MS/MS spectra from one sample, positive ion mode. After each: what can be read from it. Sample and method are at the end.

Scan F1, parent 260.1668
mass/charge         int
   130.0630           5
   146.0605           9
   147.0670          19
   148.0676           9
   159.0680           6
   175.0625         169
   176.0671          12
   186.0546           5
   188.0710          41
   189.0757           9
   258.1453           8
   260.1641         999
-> Tentatively 2-heptyl-3-hydroxy-4(1H)-Quinolone, CCCCCCCc1nc2ccccc2c(O)c1O (C16H21NO2, [M+H]+). Confidence 0.55. RT 8.4 min.
Structure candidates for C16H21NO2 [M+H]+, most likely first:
- 55% 2-heptyl-3-hydroxy-4(1H)-Quinolone, CCCCCCCc1nc2ccccc2c(O)c1O
- 45% other
Peaks:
- m/z 260.1641 C16H22NO2+ precursor
- m/z 188.0710 C11H10NO2+ loss of C5H12
- m/z 175.0625 C10H9NO2+•
- m/z 147.0670 C9H9NO+•
- m/z 146.0605 C9H8NO+

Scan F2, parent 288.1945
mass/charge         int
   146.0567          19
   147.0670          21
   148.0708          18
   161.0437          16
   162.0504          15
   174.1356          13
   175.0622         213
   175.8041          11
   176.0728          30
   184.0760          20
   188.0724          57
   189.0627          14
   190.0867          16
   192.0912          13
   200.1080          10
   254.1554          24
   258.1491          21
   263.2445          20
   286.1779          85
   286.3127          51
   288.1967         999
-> Best ion formula, uncertain: C18H26NO2+. RT 8.3 min.

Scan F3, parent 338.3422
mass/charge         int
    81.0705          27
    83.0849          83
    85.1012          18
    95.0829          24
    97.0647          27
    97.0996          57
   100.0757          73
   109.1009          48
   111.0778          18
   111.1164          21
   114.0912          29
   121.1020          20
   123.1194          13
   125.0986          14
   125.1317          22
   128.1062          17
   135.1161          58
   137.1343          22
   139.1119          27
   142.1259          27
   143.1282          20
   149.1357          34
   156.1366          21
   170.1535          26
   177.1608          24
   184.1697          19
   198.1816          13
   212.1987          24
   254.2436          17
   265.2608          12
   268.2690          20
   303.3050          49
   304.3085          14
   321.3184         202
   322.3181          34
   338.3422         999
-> Composition C22H44NO+; not identified further. Likely class: Fatty Acyls. Confidence 0.98. RT 8.4 min.
Peaks:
- m/z 338.3422 C22H44NO+ precursor
- m/z 303.3050 C22H39+ loss of H2O + NH3
- m/z 184.1697 C11H22NO+
- m/z 170.1535 C10H20NO+
- m/z 139.1119 C9H15O+
- m/z 135.1161 C10H15+
- m/z 128.1062 C7H14NO+
- m/z 125.1317 C9H17+
- m/z 114.0912 C6H12NO+
- m/z 111.1164 C8H15+
- m/z 109.1009 C8H13+
- m/z 100.0757 C5H10NO+
- m/z 97.0647 C6H9O+
- m/z 85.1012 C6H13+
- m/z 83.0849 C6H11+
- m/z 81.0705 C6H9+

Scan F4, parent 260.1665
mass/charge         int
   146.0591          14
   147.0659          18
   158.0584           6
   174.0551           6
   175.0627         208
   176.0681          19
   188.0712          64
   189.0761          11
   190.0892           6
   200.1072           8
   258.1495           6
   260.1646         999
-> Tentatively 2-heptyl-3-hydroxy-4(1H)-Quinolone, CCCCCCCc1nc2ccccc2c(O)c1O (C16H21NO2, [M+H]+). Confidence 0.55. RT 8.6 min.
Structure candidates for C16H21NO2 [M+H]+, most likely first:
- 55% 2-heptyl-3-hydroxy-4(1H)-Quinolone, CCCCCCCc1nc2ccccc2c(O)c1O
- 45% other
Peaks:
- m/z 260.1646 C16H22NO2+ precursor
- m/z 175.0627 C10H9NO2+•
- m/z 146.0591 C9H8NO+

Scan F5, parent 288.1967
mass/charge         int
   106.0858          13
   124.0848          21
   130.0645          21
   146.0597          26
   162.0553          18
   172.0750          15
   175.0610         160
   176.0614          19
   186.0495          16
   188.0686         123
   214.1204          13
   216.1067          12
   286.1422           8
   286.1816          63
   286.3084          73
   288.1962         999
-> Best ion formula, uncertain: C18H26NO2+. A better scan would help confirm this. RT 8.3 min.

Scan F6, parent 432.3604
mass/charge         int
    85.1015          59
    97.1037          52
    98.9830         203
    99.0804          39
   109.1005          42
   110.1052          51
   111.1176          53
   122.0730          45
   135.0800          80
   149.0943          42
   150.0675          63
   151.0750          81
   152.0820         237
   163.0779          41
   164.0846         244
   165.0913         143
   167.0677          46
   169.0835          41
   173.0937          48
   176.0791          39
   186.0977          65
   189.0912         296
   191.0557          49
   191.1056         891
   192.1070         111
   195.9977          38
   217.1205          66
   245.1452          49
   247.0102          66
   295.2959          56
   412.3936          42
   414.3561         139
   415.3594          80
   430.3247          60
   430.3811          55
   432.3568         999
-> Small ions: 165.0913 C10H13O2+, 135.0800 C9H11O+, 85.1015 C6H13+. RT 8.4 min.

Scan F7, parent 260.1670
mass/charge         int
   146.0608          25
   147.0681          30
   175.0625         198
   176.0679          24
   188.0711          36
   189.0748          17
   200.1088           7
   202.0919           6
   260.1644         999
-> Likely formula C16H21NO2 ([M+H]+, ion C16H22NO2+). Confidence 0.78. RT 8.4 min.
Structure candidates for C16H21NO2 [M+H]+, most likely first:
- 32% 2-heptyl-3-hydroxy-4(1H)-Quinolone, CCCCCCCc1nc2ccccc2c(O)c1O
- 68% other
Peaks:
- m/z 260.1644 C16H22NO2+ precursor
- m/z 188.0711 C11H10NO2+ loss of C5H12
- m/z 175.0625 C10H9NO2+•
- m/z 147.0681 C9H9NO+•

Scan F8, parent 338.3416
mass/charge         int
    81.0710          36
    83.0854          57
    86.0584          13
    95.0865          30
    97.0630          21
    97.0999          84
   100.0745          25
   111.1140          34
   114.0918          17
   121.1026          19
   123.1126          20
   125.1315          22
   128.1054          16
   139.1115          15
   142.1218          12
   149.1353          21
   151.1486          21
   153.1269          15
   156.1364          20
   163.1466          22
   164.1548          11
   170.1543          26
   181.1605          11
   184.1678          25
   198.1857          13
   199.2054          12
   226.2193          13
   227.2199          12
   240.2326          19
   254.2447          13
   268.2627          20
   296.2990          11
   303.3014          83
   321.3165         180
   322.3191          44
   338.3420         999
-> Composition C22H44NO+; not identified further. A better scan would help confirm this. RT 8.3 min.

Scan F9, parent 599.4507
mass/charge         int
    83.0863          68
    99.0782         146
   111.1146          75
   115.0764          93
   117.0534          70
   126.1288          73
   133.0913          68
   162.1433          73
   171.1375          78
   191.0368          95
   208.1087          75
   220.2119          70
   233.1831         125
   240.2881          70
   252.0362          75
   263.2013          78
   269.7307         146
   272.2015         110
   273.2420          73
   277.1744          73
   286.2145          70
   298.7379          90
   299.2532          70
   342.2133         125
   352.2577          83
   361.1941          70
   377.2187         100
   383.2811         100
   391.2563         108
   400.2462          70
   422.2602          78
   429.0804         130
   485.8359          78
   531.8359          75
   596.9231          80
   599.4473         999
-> Best ion formula, uncertain: C34H63O8+. A better scan would help confirm this. RT 8.6 min.

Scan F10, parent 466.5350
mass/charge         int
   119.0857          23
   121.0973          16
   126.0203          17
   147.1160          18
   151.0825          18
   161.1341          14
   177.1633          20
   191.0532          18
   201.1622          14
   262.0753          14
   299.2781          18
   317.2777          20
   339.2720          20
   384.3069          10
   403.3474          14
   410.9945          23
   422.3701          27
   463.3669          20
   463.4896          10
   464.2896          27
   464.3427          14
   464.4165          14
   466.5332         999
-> Best ion formula, uncertain: C32H68N+. A better scan would help confirm this. RT 8.3 min.

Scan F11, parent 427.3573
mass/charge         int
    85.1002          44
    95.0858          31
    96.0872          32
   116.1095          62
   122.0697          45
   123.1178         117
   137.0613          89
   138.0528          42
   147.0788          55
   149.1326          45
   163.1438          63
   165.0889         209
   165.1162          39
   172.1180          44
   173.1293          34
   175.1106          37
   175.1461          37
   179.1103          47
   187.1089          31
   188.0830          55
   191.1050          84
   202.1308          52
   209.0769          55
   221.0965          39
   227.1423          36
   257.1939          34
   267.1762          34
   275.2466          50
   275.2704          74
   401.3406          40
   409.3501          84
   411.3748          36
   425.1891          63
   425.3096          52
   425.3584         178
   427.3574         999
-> Best ion formula, uncertain: C29H47O2+. RT 8.6 min.

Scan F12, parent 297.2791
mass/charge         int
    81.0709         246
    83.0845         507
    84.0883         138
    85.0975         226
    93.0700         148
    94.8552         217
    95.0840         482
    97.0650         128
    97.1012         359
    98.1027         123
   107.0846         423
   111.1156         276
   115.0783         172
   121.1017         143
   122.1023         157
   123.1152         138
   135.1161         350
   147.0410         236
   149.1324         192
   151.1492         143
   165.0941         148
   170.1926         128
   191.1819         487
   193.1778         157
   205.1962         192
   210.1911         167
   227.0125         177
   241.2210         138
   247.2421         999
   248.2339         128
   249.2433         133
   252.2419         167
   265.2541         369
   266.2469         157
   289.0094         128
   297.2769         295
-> Composition C19H37O2+; not identified further. RT 8.6 min.

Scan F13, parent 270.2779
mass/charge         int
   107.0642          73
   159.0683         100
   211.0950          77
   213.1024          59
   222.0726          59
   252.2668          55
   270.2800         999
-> Best ion formula, uncertain: C17H36NO+. A better scan would help confirm this. RT 8.2 min.

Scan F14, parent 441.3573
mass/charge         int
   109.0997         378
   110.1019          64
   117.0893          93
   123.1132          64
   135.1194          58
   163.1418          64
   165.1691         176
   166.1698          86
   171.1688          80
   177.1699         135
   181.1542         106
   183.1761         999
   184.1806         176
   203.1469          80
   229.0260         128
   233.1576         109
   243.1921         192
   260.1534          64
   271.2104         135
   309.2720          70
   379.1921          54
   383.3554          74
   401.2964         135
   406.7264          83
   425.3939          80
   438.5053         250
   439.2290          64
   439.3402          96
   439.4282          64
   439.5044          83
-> Best ion formula, uncertain: C26H49O5+. This ion alone may not settle the call. RT 8.3 min.

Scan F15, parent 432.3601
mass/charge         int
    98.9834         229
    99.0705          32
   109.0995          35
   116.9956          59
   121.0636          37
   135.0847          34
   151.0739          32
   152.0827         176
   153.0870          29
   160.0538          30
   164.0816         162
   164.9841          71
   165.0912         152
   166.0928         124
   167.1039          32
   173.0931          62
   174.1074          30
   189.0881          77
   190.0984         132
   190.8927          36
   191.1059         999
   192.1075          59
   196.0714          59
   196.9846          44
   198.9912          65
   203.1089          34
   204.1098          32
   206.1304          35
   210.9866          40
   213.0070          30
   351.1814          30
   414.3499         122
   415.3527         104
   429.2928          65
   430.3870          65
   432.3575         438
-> Losses from the precursor: H2O to 414.3499. Small ions: 165.0912 C10H13O2+. Tentative formulas, best first: C24H51NO3P+ (37% of fragment height). RT 8.4 min.

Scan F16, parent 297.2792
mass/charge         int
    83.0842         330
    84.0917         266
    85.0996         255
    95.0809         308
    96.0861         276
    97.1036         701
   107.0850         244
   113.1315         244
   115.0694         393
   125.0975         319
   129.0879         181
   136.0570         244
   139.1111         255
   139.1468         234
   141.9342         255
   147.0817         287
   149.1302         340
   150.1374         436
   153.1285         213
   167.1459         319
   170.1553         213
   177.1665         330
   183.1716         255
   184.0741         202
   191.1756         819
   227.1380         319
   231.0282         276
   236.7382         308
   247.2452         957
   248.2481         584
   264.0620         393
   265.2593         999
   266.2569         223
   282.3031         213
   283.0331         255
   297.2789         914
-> Best ion formula, uncertain: C19H37O2+. Much of the strong signal is not assigned to this ion. RT 8.6 min.

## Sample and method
Source: Homo sapiens
MS platform: maXis
Study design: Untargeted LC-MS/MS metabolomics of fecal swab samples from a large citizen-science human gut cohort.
Material: feces
Extract: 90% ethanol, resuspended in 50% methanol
Study: AmericanGut3K dataset
Tags: Fecal
